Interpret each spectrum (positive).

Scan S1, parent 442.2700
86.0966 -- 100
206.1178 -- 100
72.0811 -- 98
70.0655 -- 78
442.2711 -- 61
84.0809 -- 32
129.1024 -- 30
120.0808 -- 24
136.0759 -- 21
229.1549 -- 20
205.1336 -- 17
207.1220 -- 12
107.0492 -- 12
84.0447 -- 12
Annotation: Likely formula C25H35N3O4 ([M+H]+, ion C25H36N3O4+). It comes off at 2.3 min.
Structure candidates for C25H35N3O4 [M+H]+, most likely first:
  NCCCCN(CCCNC(=O)CCc1ccc(O)cc1)C(=O)CCc1ccc(O)cc1 (in silico) 0.09
  O=C(CCc1ccc(O)cc1)NCCCCNCCCNC(=O)CCc1ccc(O)cc1 (in silico) 0.05
  none of these 0.86
Annotated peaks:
  70.0655 C4H8N+
  72.0811 C4H10N+
  84.0447 C4H6NO+
  84.0809 C5H10N+
  86.0966 C5H12N+
  107.0492 C7H7O+
  120.0808 C8H10N+
  129.1024 C6H13N2O+
  136.0759 C8H10NO+
  205.1336 C12H17N2O+
  206.1178 C12H16NO2+
  229.1549 C11H21N2O3+
  442.2711 C25H36N3O4+ (precursor)

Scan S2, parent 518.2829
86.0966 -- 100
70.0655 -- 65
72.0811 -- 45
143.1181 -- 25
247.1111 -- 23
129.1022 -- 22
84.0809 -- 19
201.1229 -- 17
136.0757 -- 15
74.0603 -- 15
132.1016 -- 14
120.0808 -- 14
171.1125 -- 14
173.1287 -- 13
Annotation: Likely formula C22H39N5O9 ([M+H]+, ion C22H40N5O9+). A better scan would help confirm this. It comes off at 2.3 min.
Annotated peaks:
  70.0655 C4H8N+
  72.0811 C4H10N+
  74.0603 C3H8NO+
  84.0809 C5H10N+
  86.0966 C5H12N+
  120.0808 C8H10N+
  129.1022 C6H13N2O+
  132.1016 C6H14NO2+
  136.0757 C8H10NO+
  143.1181 C7H15N2O+
  171.1125 C8H15N2O2+
  173.1287 C8H17N2O2+
  201.1229 C9H17N2O3+
  247.1111 C18H15O+

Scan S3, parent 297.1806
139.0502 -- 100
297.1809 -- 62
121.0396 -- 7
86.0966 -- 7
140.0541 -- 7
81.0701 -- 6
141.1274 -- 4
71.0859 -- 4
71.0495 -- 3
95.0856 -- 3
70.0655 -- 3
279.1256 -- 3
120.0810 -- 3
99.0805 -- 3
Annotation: Best ion formula, uncertain: C15H25N2O4+. This ion alone may not settle the call. It comes off at 2.3 min.
Annotated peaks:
  81.0701 C6H9+
  86.0966 C5H12N+
  121.0396 C6H5N2O+ (loss of C9H20O3)
  139.0502 C6H7N2O2+ (loss of C9H18O2)
  297.1809 C15H25N2O4+ (precursor)

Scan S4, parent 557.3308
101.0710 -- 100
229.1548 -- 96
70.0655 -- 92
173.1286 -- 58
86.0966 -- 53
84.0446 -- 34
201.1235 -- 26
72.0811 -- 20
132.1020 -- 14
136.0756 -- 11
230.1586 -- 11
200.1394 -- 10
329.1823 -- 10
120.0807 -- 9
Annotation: Likely formula C25H44N6O8 ([M+H]+, ion C25H45N6O8+). It comes off at 2.3 min.
Annotated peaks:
  70.0655 C4H8N+
  72.0811 C4H10N+
  84.0446 C4H6NO+
  86.0966 C5H12N+
  101.0710 C4H9N2O+
  120.0807 C8H10N+
  132.1020 C6H14NO2+
  136.0756 C8H10NO+
  173.1286 C8H17N2O2+
  200.1394 C9H18N3O2+
  201.1235 C9H17N2O3+
  229.1548 C11H21N2O3+
  329.1823 C14H25N4O5+

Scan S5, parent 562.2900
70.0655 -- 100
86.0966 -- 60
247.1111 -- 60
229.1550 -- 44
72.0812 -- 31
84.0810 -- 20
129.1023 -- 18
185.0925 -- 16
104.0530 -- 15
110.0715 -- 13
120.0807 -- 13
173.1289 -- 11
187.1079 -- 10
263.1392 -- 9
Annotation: Low-mass fragments fit 120.0807 C8H10N+, 86.0966 C5H12N+, 84.0810 C5H10N+, 72.0812 C4H10N+, 70.0655 C4H8N+. Often a marker: 86.0966 (leucine or isoleucine immonium), 84.0810 (lysine or pipecolate immonium), 70.0655 (proline immonium); isomers are possible. No formula scored well. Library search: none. It comes off at 2.3 min.

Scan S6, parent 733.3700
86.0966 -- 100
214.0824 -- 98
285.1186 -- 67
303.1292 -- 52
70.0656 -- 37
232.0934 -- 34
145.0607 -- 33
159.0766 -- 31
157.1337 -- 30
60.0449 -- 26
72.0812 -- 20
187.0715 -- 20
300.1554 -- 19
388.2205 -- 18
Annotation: Likely formula C30H52N8O13 ([M+H]+, ion C30H53N8O13+). It comes off at 2.3 min.
Annotated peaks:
  60.0449 C2H6NO+
  70.0656 C4H8N+
  72.0812 C4H10N+
  86.0966 C5H12N+
  145.0607 C5H9N2O3+
  157.1337 C8H17N2O+
  159.0766 C6H11N2O3+
  187.0715 C7H11N2O4+
  214.0824 C8H12N3O4+
  388.2205 C16H30N5O6+

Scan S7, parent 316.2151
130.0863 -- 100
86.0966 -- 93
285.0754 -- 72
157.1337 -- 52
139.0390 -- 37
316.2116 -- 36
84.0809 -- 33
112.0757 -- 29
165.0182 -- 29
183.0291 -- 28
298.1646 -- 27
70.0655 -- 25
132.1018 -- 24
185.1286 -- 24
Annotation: Low-mass fragments fit 86.0966 C5H12N+, 84.0809 C5H10N+, 70.0655 C4H8N+. Often a marker: 86.0966 (leucine or isoleucine immonium), 84.0809 (lysine or pipecolate immonium), 70.0655 (proline immonium); isomers are possible. No formula scored well. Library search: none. It comes off at 2.4 min.

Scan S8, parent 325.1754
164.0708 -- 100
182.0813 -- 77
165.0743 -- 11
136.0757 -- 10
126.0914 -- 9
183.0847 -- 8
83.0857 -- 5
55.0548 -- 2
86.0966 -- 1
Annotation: Best ion formula, uncertain: C16H25N2O5+. This spectrum alone may not be enough to confirm it. It comes off at 2.4 min.
Annotated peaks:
  83.0857 C6H11+
  126.0914 C7H12NO+ (loss of C9H13NO4)
  136.0757 C8H10NO+ (loss of C8H15NO4)
  164.0708 C9H10NO2+ (loss of C7H15NO3)
  182.0813 C9H12NO3+ (loss of C7H13NO2)

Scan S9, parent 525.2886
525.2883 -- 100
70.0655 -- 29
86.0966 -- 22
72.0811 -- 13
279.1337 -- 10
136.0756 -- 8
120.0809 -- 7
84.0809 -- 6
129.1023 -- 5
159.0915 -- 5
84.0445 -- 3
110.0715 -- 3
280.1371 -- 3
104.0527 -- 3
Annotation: Low-mass fragments fit 159.0915 C10H11N2+, 120.0809 C8H10N+, 86.0966 C5H12N+, 84.0809 C5H10N+, 84.0445 C4H6NO+, 72.0811 C4H10N+, 70.0655 C4H8N+. Often a marker: 159.0915 (tryptophan immonium), 120.0809 (phenylalanine immonium), 86.0966 (leucine or isoleucine immonium); isomers are possible. No formula scored well. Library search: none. It comes off at 2.4 min.

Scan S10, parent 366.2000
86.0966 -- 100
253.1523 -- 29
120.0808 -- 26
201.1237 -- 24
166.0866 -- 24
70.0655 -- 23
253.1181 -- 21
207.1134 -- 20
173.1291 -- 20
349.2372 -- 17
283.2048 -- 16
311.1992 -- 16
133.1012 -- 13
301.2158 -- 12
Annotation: Low-mass fragments fit 133.1012 C10H13+, 120.0808 C8H10N+, 86.0966 C5H12N+, 70.0655 C4H8N+. Often a marker: 120.0808 (phenylalanine immonium), 86.0966 (leucine or isoleucine immonium), 70.0655 (proline immonium); isomers are possible. No formula scored well. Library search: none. It comes off at 2.4 min.

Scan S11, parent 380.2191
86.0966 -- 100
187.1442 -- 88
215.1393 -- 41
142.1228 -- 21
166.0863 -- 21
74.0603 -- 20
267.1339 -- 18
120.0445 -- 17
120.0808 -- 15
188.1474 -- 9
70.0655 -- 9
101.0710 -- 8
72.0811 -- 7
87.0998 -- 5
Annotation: [M+H]+ of C19H29N3O5; a weak lead is Thr-Ile-Phe, CCC(C)C(NC(=O)C(N)C(C)O)C(=O)NC(Cc1ccccc1)C(=O)O or something close to it. It comes off at 2.4 min.
Structure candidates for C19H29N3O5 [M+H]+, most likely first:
  Ile-Thr-Phe, CCC(C)C(N)C(=O)NC(C(=O)NC(Cc1ccccc1)C(=O)O)C(C)O 0.30
  Leu-Thr-Phe, CC(C)CC(N)C(=O)NC(C(=O)NC(Cc1ccccc1)C(=O)O)C(C)O 0.08
  Thr-Ile-Phe, CCC(C)C(NC(=O)C(N)C(C)O)C(=O)NC(Cc1ccccc1)C(=O)O 0.03
  none of these 0.59
Annotated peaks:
  70.0655 C4H8N+
  72.0811 C4H10N+
  74.0603 C3H8NO+
  86.0966 C5H12N+
  101.0710 C4H9N2O+
  120.0445 C7H6NO+
  120.0808 C8H10N+
  142.1228 C8H16NO+
  166.0863 C9H12NO2+
  187.1442 C9H19N2O2+ (loss of C10H11NO3)
  215.1393 C10H19N2O3+ (loss of C9H11NO2)
  267.1339 C13H19N2O4+ (loss of C6H11NO)

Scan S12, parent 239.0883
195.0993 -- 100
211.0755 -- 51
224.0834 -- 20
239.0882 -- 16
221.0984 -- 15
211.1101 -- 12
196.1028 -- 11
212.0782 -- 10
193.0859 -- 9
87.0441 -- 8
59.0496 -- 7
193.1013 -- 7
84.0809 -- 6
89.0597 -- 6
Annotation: Likely formula C10H16O5 ([M+Na]+, ion C10H16NaO5+). It comes off at 2.4 min.

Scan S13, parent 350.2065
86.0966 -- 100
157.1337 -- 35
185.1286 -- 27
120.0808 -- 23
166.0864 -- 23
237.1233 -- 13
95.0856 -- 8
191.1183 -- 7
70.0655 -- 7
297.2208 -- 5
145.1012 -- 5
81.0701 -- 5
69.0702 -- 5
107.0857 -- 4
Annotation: [M+H]+ of C18H27N3O4; a weak lead is Ile-Ala-Phe, CCC(C)C(N)C(=O)NC(C)C(=O)NC(Cc1ccccc1)C(=O)O or something close to it. It comes off at 2.4 min.
Structure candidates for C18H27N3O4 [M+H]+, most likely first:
  Ile-Ala-Phe, CCC(C)C(N)C(=O)NC(C)C(=O)NC(Cc1ccccc1)C(=O)O 0.70
  Leu-Ala-Phe, CC(C)CC(N)C(=O)NC(C)C(=O)NC(Cc1ccccc1)C(=O)O 0.06
  none of these 0.24
Annotated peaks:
  69.0702 C5H9+
  70.0655 C4H8N+
  81.0701 C6H9+
  86.0966 C5H12N+
  95.0856 C7H11+
  107.0857 C8H11+
  120.0808 C8H10N+
  145.1012 C11H13+
  157.1337 C8H17N2O+ (loss of C10H11NO3)
  166.0864 C9H12NO2+ (loss of C9H16N2O2)
  185.1286 C9H17N2O2+ (loss of C9H11NO2)
  191.1183 C11H15N2O+ (loss of C7H13NO3)
  237.1233 C12H17N2O3+ (loss of C6H11NO)

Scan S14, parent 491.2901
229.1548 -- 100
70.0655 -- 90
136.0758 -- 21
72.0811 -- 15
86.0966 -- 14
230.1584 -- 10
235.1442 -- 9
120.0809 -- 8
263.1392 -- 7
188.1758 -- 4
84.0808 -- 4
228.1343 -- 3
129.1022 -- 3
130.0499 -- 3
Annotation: Low-mass fragments fit 120.0809 C8H10N+, 86.0966 C5H12N+, 72.0811 C4H10N+, 70.0655 C4H8N+. Often a marker: 70.0655 (proline immonium); isomers are possible. No formula scored well. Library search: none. It comes off at 2.4 min.

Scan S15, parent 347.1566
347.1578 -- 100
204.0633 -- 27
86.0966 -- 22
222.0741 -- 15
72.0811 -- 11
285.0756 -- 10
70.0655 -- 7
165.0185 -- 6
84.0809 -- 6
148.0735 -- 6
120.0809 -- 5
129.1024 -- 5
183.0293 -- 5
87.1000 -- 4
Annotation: Low-mass fragments fit 120.0809 C8H10N+, 86.0966 C5H12N+, 84.0809 C5H10N+, 72.0811 C4H10N+, 70.0655 C4H8N+. Often a marker: 120.0809 (phenylalanine immonium), 86.0966 (leucine or isoleucine immonium), 84.0809 (lysine or pipecolate immonium); isomers are possible. No formula scored well. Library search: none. It comes off at 2.4 min.

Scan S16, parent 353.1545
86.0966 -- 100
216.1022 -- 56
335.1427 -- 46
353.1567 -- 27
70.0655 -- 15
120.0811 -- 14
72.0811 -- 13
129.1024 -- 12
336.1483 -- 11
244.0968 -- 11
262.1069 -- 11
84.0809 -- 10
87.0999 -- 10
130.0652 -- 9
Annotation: Low-mass fragments fit 130.0652 C9H8N+, 120.0811 C8H10N+, 86.0966 C5H12N+, 84.0809 C5H10N+, 72.0811 C4H10N+, 70.0655 C4H8N+. Often a marker: 86.0966 (leucine or isoleucine immonium), 70.0655 (proline immonium); isomers are possible. Formula candidates: C17H25N2O4S+ (score 0.12, explains 88%). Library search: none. It comes off at 2.4 min.

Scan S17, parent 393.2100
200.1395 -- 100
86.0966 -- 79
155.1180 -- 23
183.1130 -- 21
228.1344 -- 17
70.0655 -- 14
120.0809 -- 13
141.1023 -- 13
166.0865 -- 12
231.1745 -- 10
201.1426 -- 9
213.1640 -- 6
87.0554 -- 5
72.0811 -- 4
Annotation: Low-mass fragments fit 120.0809 C8H10N+, 86.0966 C5H12N+, 70.0655 C4H8N+. Often a marker: 86.0966 (leucine or isoleucine immonium); isomers are possible. No formula scored well. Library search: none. It comes off at 2.4 min.

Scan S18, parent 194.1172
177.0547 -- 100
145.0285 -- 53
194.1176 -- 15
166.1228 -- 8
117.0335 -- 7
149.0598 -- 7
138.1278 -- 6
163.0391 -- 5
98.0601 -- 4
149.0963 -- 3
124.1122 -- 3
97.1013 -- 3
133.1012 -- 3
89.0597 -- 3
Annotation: Composition C11H16NO2+; not identified further. A better scan would help confirm this. Some main peaks are unassigned, so the spectrum may be mixed. It comes off at 2.4 min.

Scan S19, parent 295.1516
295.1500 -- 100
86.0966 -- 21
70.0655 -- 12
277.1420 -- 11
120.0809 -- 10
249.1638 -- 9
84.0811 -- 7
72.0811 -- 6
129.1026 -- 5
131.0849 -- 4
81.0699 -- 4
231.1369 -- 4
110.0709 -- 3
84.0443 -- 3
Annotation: Neutral losses: H2O to 277.1420. Low-mass fragments fit 131.0849 C10H11+, 129.1026 C6H13N2O+, 120.0809 C8H10N+, 110.0709 C5H8N3+, 86.0966 C5H12N+, 84.0811 C5H10N+, 84.0443 C4H6NO+, 81.0699 C6H9+, 72.0811 C4H10N+, 70.0655 C4H8N+. Often a marker: 120.0809 (phenylalanine immonium), 110.0709 (histidine immonium), 86.0966 (leucine or isoleucine immonium); isomers are possible. Formula candidates: C12H19N6O3+ (score 0.31, explains 82%). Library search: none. It comes off at 2.4 min.

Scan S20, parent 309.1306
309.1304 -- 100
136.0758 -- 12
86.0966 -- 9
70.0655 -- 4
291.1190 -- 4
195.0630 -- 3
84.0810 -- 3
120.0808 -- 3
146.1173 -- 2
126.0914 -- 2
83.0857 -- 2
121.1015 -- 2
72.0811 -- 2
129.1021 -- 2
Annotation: Low-mass fragments fit 121.1015 C9H13+, 120.0808 C8H10N+, 86.0966 C5H12N+, 84.0810 C5H10N+, 83.0857 C6H11+, 72.0811 C4H10N+, 70.0655 C4H8N+. Often a marker: 120.0808 (phenylalanine immonium), 86.0966 (leucine or isoleucine immonium), 84.0810 (lysine or pipecolate immonium); isomers are possible. Formula candidates: C11H21N2O8+ (score 0.11, explains 94%). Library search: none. It comes off at 2.4 min.

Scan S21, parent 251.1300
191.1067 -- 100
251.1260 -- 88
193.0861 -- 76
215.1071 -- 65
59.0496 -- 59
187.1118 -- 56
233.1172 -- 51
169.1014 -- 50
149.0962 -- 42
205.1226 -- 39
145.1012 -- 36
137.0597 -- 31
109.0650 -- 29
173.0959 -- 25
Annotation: Low-mass fragments fit 145.1012 C11H13+, 109.0650 C7H9O+, 59.0496 C3H7O+. No formula scored well. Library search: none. It comes off at 2.4 min.

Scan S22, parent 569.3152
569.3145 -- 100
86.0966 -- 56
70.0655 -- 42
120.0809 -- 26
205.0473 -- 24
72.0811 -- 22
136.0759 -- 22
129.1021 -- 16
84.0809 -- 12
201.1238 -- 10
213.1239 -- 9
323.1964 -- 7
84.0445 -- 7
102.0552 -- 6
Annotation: Low-mass fragments fit 120.0809 C8H10N+, 102.0552 C4H8NO2+, 86.0966 C5H12N+, 84.0809 C5H10N+, 84.0445 C4H6NO+, 72.0811 C4H10N+, 70.0655 C4H8N+. Often a marker: 120.0809 (phenylalanine immonium), 86.0966 (leucine or isoleucine immonium), 84.0809 (lysine or pipecolate immonium); isomers are possible. No formula scored well. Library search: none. It comes off at 2.5 min.

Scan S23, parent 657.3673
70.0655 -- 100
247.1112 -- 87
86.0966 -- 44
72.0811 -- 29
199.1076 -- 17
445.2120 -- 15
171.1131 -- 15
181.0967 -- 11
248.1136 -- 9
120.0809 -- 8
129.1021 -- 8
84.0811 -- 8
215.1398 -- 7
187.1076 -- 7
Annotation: Low-mass fragments fit 120.0809 C8H10N+, 86.0966 C5H12N+, 84.0811 C5H10N+, 72.0811 C4H10N+, 70.0655 C4H8N+. Often a marker: 86.0966 (leucine or isoleucine immonium), 70.0655 (proline immonium); isomers are possible. No formula scored well. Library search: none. It comes off at 2.5 min.

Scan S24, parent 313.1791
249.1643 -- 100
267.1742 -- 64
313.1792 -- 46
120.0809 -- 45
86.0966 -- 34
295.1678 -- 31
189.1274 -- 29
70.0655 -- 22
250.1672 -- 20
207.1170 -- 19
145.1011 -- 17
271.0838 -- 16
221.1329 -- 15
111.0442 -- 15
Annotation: Neutral losses: H2O to 295.1678, CH2O2 to 267.1742, CH2O2 + H2O to 249.1643. Low-mass fragments fit 145.1011 C11H13+, 120.0809 C8H10N+, 86.0966 C5H12N+, 70.0655 C4H8N+. Often a marker: 120.0809 (phenylalanine immonium), 86.0966 (leucine or isoleucine immonium), 70.0655 (proline immonium); isomers are possible. No formula scored well. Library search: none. It comes off at 2.5 min.

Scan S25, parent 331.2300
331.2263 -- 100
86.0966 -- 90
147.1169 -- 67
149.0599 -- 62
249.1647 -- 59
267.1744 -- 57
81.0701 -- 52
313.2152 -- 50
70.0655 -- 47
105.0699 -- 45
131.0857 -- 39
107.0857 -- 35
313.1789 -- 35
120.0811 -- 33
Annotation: Low-mass fragments fit 131.0857 C10H11+, 120.0811 C8H10N+, 107.0857 C8H11+, 105.0699 C8H9+, 86.0966 C5H12N+, 81.0701 C6H9+, 70.0655 C4H8N+. Often a marker: 120.0811 (phenylalanine immonium), 86.0966 (leucine or isoleucine immonium), 70.0655 (proline immonium); isomers are possible. No formula scored well. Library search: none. It comes off at 2.5 min.

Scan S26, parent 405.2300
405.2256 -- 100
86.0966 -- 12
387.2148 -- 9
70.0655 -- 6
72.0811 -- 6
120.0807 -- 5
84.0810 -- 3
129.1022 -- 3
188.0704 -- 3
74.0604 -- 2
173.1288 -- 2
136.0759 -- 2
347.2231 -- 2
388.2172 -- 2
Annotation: Low-mass fragments fit 120.0807 C8H10N+, 86.0966 C5H12N+, 84.0810 C5H10N+, 74.0604 C3H8NO+, 72.0811 C4H10N+, 70.0655 C4H8N+. Often a marker: 120.0807 (phenylalanine immonium), 86.0966 (leucine or isoleucine immonium), 84.0810 (lysine or pipecolate immonium); isomers are possible. No formula scored well. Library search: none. It comes off at 2.5 min.

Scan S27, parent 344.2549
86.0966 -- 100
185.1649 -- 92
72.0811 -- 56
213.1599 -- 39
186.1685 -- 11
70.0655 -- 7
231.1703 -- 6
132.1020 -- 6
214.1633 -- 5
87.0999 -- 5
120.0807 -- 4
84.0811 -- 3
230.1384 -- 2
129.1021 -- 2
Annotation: [M+H]+ of C17H33N3O4; a weak lead is Val-Leu-Ile, CCC(C)C(NC(=O)C(CC(C)C)NC(=O)C(N)C(C)C)C(=O)O or something close to it. It comes off at 2.5 min.
Structure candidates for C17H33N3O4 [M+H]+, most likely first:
  Val-Ile-Ile, CCC(C)C(NC(=O)C(NC(=O)C(N)C(C)C)C(C)CC)C(=O)O 0.06
  Val-Ile-Leu, CCC(C)C(NC(=O)C(N)C(C)C)C(=O)NC(CC(C)C)C(=O)O 0.04
  Val-Leu-Ile, CCC(C)C(NC(=O)C(CC(C)C)NC(=O)C(N)C(C)C)C(=O)O 0.03
  none of these 0.87
Annotated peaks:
  70.0655 C4H8N+
  72.0811 C4H10N+
  86.0966 C5H12N+
  120.0807 C8H10N+
  132.1020 C6H14NO2+
  185.1649 C10H21N2O+ (loss of C7H13NO3)
  213.1599 C11H21N2O2+ (loss of C6H13NO2)
  231.1703 C11H23N2O3+ (loss of C6H11NO)

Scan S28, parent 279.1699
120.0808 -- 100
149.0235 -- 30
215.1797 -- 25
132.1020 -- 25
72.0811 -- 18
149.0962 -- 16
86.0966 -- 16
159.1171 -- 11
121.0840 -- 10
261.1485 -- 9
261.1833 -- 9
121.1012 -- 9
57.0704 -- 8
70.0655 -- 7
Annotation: [M+H]+ of C15H22N2O3; a weak lead is Phenylalanylisoleucine, CCC(C)C(NC(=O)C(N)Cc1ccccc1)C(=O)O or something close to it. It comes off at 2.5 min.
Annotated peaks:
  57.0704 C4H9+
  70.0655 C4H8N+
  72.0811 C4H10N+
  86.0966 C5H12N+ (loss of C10H11NO3)
  120.0808 C8H10N+ (loss of C7H13NO3)
  121.1012 C9H13+ (loss of C6H10N2O3)
  132.1020 C6H14NO2+ (loss of C9H9NO)
  149.0235 C8H5O3+ (loss of C7H18N2)
  149.0962 C10H13O+ (loss of C5H10N2O2)
  159.1171 C12H15+ (loss of C3H8N2O3)

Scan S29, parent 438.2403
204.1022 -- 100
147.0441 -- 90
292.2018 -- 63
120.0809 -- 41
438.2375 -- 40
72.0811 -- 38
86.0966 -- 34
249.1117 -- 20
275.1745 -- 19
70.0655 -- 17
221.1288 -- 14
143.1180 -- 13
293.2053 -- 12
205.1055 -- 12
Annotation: [M+H]+ of C25H31N3O4; a weak lead is Dicoumaroyl Spermidine, O=C(C=Cc1ccc(O)cc1)NCCCCNCCCNC(=O)C=Cc1ccc(O)cc1 or something close to it. It comes off at 2.5 min.
Structure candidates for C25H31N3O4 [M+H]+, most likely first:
  Dicoumaroyl Spermidine, O=C(C=Cc1ccc(O)cc1)NCCCCNCCCNC(=O)C=Cc1ccc(O)cc1 0.50
  O=C1CC(c2ccc(O)cc2)NCCCN(C(=O)C=Cc2ccc(O)cc2)CCCCN1 0.09
  O=C1CC(c2ccc(O)cc2)NCCCCN(C(=O)C=Cc2ccc(O)cc2)CCCN1 (in silico) 0.03
  none of these 0.38
Annotated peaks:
  70.0655 C4H8N+
  72.0811 C4H10N+
  86.0966 C5H12N+
  120.0809 C8H10N+
  143.1180 C7H15N2O+
  147.0441 C9H7O2+
  204.1022 C12H14NO2+
  221.1288 C12H17N2O2+
  249.1117 C14H17O4+ (loss of C11H15N3)
  275.1745 C16H23N2O2+ (loss of C9H9NO2)
  292.2018 C16H26N3O2+ (loss of C9H6O2)
  438.2375 C25H32N3O4+ (precursor)

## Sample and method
Organism or sample type: Rattus norvegicus
Mass spectrometer: Q Exactive
Preparation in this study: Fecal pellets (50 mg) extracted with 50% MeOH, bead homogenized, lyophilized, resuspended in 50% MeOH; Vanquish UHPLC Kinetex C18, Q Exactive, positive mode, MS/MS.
Material: feces
Data set: ONR RatStudy
